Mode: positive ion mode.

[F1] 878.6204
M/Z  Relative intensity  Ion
252.2688  22  C17H34N+
264.2690  100  C18H34N+
265.2728  18
272.2568  7  C16H34NO2+
282.2786  20  C18H36NO+
506.4948  9  C33H64NO2+
518.4951  12  C34H64NO2+
519.4962  7
536.5032  60  C34H66NO3+
537.5081  22
554.5139  12  C34H68NO4+
860.6072  21  C46H86NO13+ loss of H2O
861.6118  15  C46H87NO13+•
862.6091  7
Identity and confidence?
A weak lead: Hex2Cer 34:1;O3, C46H87NO14, [M+H]+. Estimated probability 0.88. Eluted at 11.4 min.

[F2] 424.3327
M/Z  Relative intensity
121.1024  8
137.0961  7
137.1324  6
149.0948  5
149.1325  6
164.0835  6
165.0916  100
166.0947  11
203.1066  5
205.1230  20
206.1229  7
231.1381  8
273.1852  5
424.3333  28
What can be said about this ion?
Small ions: 149.1325 C11H17+, 137.1324 C10H17+. No confident formula. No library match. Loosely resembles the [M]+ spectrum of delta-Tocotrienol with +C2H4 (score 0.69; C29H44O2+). Eluted at 11.7 min.

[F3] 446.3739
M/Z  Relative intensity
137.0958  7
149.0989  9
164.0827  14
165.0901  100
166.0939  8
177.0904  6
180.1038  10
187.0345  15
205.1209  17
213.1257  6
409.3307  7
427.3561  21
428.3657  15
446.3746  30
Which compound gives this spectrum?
Candidate ion formulas, none certain: C27H48N3O2+, score 0.78. Top candidate: [M+H]+ of C27H47N3O2. If C27H48N3O2+: assigned ions: 428.3657 C27H46N3O+, 177.0904 C11H13O2+, 165.0901 C10H13O2+, 164.0827 C8H10N3O+, 137.0958 C9H13O+. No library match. Eluted at 10.8 min.

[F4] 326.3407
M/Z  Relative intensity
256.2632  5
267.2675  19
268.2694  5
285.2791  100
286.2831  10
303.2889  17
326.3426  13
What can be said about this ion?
Composition C21H44NO+; not identified further. A better scan would help confirm this. Much of the strong signal is not assigned to this ion. Eluted at 10.9 min.

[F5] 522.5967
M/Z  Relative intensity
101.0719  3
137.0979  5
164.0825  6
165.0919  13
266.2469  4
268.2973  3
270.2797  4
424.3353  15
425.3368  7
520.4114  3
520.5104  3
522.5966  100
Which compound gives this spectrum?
Composition C36H76N+; not identified further. A better scan would help confirm this. Eluted at 11.7 min.

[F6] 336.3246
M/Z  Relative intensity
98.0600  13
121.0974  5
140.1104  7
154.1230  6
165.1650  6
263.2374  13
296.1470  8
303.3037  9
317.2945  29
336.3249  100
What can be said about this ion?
Tentative composition C22H42NO+. A better scan would help confirm this. Eluted at 10.8 min.

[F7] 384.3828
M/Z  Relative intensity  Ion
95.0854  4  C7H11+
177.1692  4
338.3465  4
366.3734  13  C24H48NO+ loss of H2O
367.3620  4
384.3825  100  C24H50NO2+ precursor
Best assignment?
[M+H]+ of C24H49NO2; a weak lead is NAE 22:0, CCCCCCCCCCCCCCCCCCCCCC(=O)NCCO or something close to it. Estimated probability 0.57. Eluted at 11.6 min.
Ranked candidates for C24H49NO2 [M+H]+: NAE 22:0, CCCCCCCCCCCCCCCCCCCCCC(=O)NCCO 0.57 | none of these 0.43

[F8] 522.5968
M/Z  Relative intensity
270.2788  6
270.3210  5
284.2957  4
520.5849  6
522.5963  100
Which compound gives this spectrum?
Composition C36H76N+; not identified further. Eluted at 11.1 min.

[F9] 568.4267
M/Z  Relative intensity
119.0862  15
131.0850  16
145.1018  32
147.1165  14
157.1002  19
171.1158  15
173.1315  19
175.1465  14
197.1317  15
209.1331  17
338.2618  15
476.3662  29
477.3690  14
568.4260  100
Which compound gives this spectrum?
Small ions: 147.1165 C11H15+, 145.1018 C11H13+, 131.0850 C10H11+, 119.0862 C9H11+. No confident formula. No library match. Eluted at 11.1 min.

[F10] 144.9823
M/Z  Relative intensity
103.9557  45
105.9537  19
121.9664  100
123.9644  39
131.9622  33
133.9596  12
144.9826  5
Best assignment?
Reads as inorganic or metal-containing ion. Estimated probability 0.80. Eluted at 11.8 min.

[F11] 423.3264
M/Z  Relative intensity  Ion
109.0998  8
137.0944  10
147.1167  7  C11H15+
149.0954  9  C10H13O+
149.1325  8  C11H17+
159.1172  8  C12H15+
164.0817  7
165.0912  100  C10H13O2+
166.0946  11
191.1070  7  C12H15O2+
203.1089  7
205.1219  23  C13H17O2+
231.1383  10  C15H19O2+
423.3291  14  C29H43O2+ precursor
What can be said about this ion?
Tentative composition C29H43O2+. Class: Prenol lipids. Estimated probability 0.69. Eluted at 11.6 min.
Ranked candidates: Vatiquinone, CC(C)=CCCC(C)=CCCC(C)=CCCC(C)(O)CCC1=C(C)C(=O)C(C)=C(C)C1=O as [M+H-H2O]+ 0.07 | CC(C=CC1C(C)CCCC1(C)C)=CC=CC1(C)CCc2c(C)c(O)c(C)c(C)c2O1 as [M+H]+ 0.06 | CC(C)=CCCC(C)=CCCC(C)=CC=CC1(C)CCc2c(C)c(O)c(C)c(C)c2O1 as [M+H]+ (in silico) 0.04 | none of these 0.83

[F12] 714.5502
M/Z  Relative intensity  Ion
250.2536  15  C17H32N+
262.2527  100  C18H32N+
263.2562  13
264.2660  5
280.2623  10  C18H34NO+
306.2791  4  C20H36NO+
516.4771  10  C34H62NO2+
517.4796  8
534.4873  39  C34H64NO3+
535.4894  13
696.5410  44  C40H74NO8+ loss of H2O
697.5449  22
698.5496  5
Annotation?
A weak lead: HexCer 34:2;O3, C40H75NO9, [M+H]+. Estimated probability 0.51. Eluted at 11.4 min.

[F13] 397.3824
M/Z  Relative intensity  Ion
95.0872  10
97.0997  10
107.0859  10  C8H11+
109.1009  9  C8H13+
133.1018  15  C10H13+
135.1181  19
147.1166  24  C11H15+
149.1314  16  C11H17+
161.1317  22  C12H17+
189.1634  22  C14H21+
215.1752  14
243.2129  16
287.2724  15  C21H35+
397.3831  100  C29H49+ precursor
Best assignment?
Tentative composition C29H49+. Estimated probability 0.52. Eluted at 11.0 min.
Ranked candidates for C29H48 [M+H]+: CC(=CC(C)C1CCC2C3CC=C4CC(C)CCC4(C)C3CCC12C)CC(C)C 0.16 | C=C(CCC(C)C1CCC2C3CC=C4CC(C)CCC4(C)C3CCC12C)C(C)C 0.07 | CC(C)=CCCC(C)C1CCC2C3CC=C4C(C)(C)CCCC4(C)C3CCC12C 0.06 | none of these 0.71

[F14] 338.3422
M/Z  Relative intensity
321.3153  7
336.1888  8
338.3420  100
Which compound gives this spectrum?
Tentative composition C22H44NO+. Possibly formed in the source. Eluted at 11.7 min.

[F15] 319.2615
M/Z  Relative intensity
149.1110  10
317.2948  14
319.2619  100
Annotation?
Composition C19H36NaO2+; not identified further. Another ion of the same compound would help confirm this. Eluted at 11.5 min.

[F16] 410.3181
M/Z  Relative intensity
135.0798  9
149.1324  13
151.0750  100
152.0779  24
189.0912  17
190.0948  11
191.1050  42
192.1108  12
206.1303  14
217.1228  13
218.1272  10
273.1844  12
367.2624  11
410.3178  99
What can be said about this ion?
Small ions: 149.1324 C11H17+. No confident formula. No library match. Eluted at 11.3 min.

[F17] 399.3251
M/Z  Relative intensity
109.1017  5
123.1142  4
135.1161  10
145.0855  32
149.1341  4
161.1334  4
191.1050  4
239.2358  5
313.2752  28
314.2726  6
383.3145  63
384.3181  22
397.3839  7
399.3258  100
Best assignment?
Small ions: 161.1334 C12H17+, 109.1017 C8H13+. No confident formula. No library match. Eluted at 10.9 min.

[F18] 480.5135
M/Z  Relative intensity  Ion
168.0358  3
228.2309  7  C14H30NO+
256.2620  12  C16H34NO+
257.2686  4
262.2526  5
284.2933  2  C18H38NO+
357.2619  2
464.4495  4
478.4948  2
480.5133  100  C32H66NO+ precursor
Annotation?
Likely formula C32H65NO ([M+H]+, ion C32H66NO+). Estimated probability 0.93. Eluted at 11.4 min.
Ranked candidates for C32H65NO [M+H]+: N-octadecyltetradecanamide, CCCCCCCCCCCCCCCCCCNC(=O)CCCCCCCCCCCCC 0.28 | N-hexadecylhexadecanamide, CCCCCCCCCCCCCCCCNC(=O)CCCCCCCCCCCCCCC 0.24 | N-tetradecyloctadecanamide, CCCCCCCCCCCCCCCCCC(=O)NCCCCCCCCCCCCCC 0.07 | none of these 0.41

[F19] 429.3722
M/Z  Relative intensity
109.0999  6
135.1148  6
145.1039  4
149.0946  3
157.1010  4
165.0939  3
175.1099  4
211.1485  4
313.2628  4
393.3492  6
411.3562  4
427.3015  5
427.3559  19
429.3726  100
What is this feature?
Composition C29H49O2+; not identified further. Eluted at 11.5 min.

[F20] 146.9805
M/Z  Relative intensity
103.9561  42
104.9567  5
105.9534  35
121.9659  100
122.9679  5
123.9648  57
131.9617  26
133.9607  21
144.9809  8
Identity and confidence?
Reads as inorganic or metal-containing ion. Estimated probability 0.80. Eluted at 11.0 min.

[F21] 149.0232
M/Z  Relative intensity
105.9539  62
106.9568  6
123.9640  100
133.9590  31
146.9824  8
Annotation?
Reads as inorganic or metal-containing ion. Estimated probability 0.80. Eluted at 11.1 min.

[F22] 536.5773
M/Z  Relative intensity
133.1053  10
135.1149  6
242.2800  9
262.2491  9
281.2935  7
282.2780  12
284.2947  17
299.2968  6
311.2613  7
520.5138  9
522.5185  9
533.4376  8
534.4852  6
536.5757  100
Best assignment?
Tentative composition C36H74NO+. Eluted at 11.5 min.

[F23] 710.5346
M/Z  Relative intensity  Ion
158.0825  13
158.1059  10
161.1352  10
184.0701  10
209.1318  15  C16H17+
211.1490  10  C16H19+
227.1424  12  C16H19O+
319.2453  10
337.2514  26  C24H33O+
338.2569  10
412.2842  100  C26H38NO3+
413.2889  32
693.5288  9
707.4883  12
Best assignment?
Likely formula C44H71NO6 ([M+H]+, ion C44H72NO6+). Class: Steroids and steroid derivatives. A better scan would help confirm this. Estimated probability 0.79. Eluted at 11.4 min.
Ranked candidates for C44H71NO6 [M+H]+: CCCCCC=CCC=CCC=CCCCCC(=O)OC1CCC2(C)C(CCC3C2CC(O)C2(C)C(C(C)CCC(=O)NCC(=O)O)CCC32)C1 (in silico) 0.13 | none of these 0.87

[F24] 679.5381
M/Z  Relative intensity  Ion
264.2702  5  C18H34N+
284.2955  6  C18H38NO+
294.2751  9
308.2906  9
312.2890  14  C19H38NO2+
313.2820  5
326.3048  15  C20H40NO2+
520.5071  17  C34H66NO2+
521.5093  8
538.5193  100  C34H68NO3+
539.5220  50
540.5258  15
636.4837  5
679.5351  25  C36H76N2O7P+ precursor
Identity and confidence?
A weak lead: PE-Cer 34:0;O3, C36H75N2O7P, [M+H]+. Estimated probability 0.62. Eluted at 11.0 min.

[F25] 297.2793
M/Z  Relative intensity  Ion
95.0848  15  C7H11+
109.1005  16  C8H13+
111.1173  13  C8H15+
121.1027  28
135.1169  49  C10H15+
139.1096  11
149.1331  28  C11H17+
163.1476  21  C12H19+
177.1654  14
247.2427  100  C18H31+ loss of CH6O2
248.2463  25
265.2530  66  C18H33O+ loss of CH4O
266.2562  19
297.2789  29  C19H37O2+ precursor
Best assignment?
Likely formula C19H36O2 ([M+H]+, ion C19H37O2+). Class: Fatty Acyls. Estimated probability 0.95. Eluted at 11.4 min.

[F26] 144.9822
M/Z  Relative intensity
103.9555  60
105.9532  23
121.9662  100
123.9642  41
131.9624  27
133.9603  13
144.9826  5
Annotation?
Reads as inorganic or metal-containing ion. Estimated probability 0.80. Eluted at 11.2 min.

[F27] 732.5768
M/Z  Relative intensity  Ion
158.0832  9
175.1471  10  C13H19+
189.1613  8
201.1628  8  C15H21+
229.1575  10  C16H21O+
292.1908  8  C17H26NO3+
332.2249  9
337.2499  9
339.2670  11  C24H35O+
412.2859  14
413.2841  9
414.2997  100  C26H40NO3+
415.3024  37
432.3159  16
Annotation?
Tentative composition C44H78NO7+. Estimated probability 0.88. Eluted at 11.2 min.

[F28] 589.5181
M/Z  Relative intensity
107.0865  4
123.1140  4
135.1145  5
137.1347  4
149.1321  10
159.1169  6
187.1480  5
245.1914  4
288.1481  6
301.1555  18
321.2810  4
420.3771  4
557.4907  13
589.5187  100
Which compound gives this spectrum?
Composition C38H69O4+; not identified further. A better scan would help confirm this. Eluted at 10.9 min.

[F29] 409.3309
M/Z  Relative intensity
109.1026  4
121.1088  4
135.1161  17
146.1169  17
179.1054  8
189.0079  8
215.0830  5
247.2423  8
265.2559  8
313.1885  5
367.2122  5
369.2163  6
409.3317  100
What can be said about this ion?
Tentative composition C25H45O4+. A better scan would help confirm this. Eluted at 11.0 min.

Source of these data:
Organism: Homo sapiens
MS platform: maXis
Study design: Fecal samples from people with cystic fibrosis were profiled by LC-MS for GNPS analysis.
Material: feces
Clinical group: cystic fibrosis
Study: CF Fecal study
